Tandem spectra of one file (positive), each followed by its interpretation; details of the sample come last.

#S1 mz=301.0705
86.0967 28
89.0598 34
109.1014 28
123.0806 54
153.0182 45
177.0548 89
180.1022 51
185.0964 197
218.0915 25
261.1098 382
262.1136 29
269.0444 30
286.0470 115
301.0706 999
Tentative composition C16H13O6+. Eluted at 232 s.

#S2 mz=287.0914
81.0701 60 C6H9+
88.0757 228
90.9766 703
91.8880 51
106.0864 78
133.0650 61 C9H9O+
153.0183 999 C7H5O4+
154.0218 71
161.0597 785 C10H9O2+
162.0630 48
171.0290 117 C7H7O5+
220.9346 239
227.2009 127
287.0915 954 precursor
Tentatively isosakuranetin, COc1ccc(C2CC(=O)c3c(O)cc(O)cc3O2)cc1 or a related isomer (C16H14O5, [M+H]+). Confidence 0.68. Eluted at 265 s.
Structure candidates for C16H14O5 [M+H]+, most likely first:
isosakuranetin, COc1ccc(C2CC(=O)c3c(O)cc(O)cc3O2)cc1 (0.35)
COc1cccc(C2CC(=O)c3c(O)cc(O)cc3O2)c1 (0.04)
Methyl-naringenin, CC1(c2ccc(O)cc2)CC(=O)c2c(O)cc(O)cc2O1 (0.04)
something else (0.57)

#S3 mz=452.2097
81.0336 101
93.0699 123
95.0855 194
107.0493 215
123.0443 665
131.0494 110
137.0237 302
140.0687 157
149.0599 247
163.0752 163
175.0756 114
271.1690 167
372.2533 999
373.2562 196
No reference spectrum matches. Ranked ion formulas (unconfirmed): C23H34NO6S+, score 0.61. Assuming C23H34NO6S+: fragment formulas: 372.2533 C23H34NO3+, 271.1690 C18H23O2+, 175.0756 C11H11O2+, 163.0752 C10H11O2+, 149.0599 C9H9O2+, 137.0237 C7H5O3+, 131.0494 C9H7O+, 123.0443 C7H7O2+, 107.0493 C7H7O+, 95.0855 C7H11+, 93.0699 C7H9+, 81.0336 C5H5O+. Losses from the precursor: SO3 to 372.2533. Eluted at 304 s.

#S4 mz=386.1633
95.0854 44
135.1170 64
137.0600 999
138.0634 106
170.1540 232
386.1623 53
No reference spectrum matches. Ranked ion formulas (unconfirmed): C18H28NO6S+, score 0.71; C21H25ClN3O2+, score 0.18. If right, neutral C18H27NO6S, [M+H]+. Assuming C18H28NO6S+: fragment formulas: 170.1540 C10H20NO+, 137.0600 C8H9O2+, 135.1170 C10H15+, 95.0854 C7H11+. Eluted at 252 s.

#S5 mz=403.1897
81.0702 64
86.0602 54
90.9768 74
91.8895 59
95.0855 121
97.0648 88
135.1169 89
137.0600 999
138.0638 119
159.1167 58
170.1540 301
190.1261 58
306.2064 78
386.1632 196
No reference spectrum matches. Ranked ion formulas (unconfirmed): C18H31N2O6S+, score 0.89. Assuming C18H31N2O6S+: main product ions: 386.1632 C18H28NO6S+, 306.2064 C18H28NO3+, 190.1261 C9H20NOS+, 170.1540 C10H20NO+, 159.1167 C12H15+, 137.0600 C8H9O2+, 135.1169 C10H15+, 97.0648 C6H9O+, 95.0855 C7H11+, 86.0602 C4H8NO+, 81.0702 C6H9+. Losses from the precursor: NH3 to 386.1632. Eluted at 253 s.

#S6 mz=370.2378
67.0546 147 C5H7+
81.0336 120 C5H5O+
81.0700 181 C6H9+
93.0698 121 C7H9+
107.0492 183 C7H7O+
107.0855 158 C8H11+
119.0858 120 C9H11+
123.0442 187 C7H7O2+
132.0118 301
149.0599 999 C9H9O2+
150.0632 121
297.1483 152 C19H21O3+
310.1837 203
370.2374 137 precursor
Tentative composition C23H32NO3+. Confidence 0.57. Eluted at 255 s.
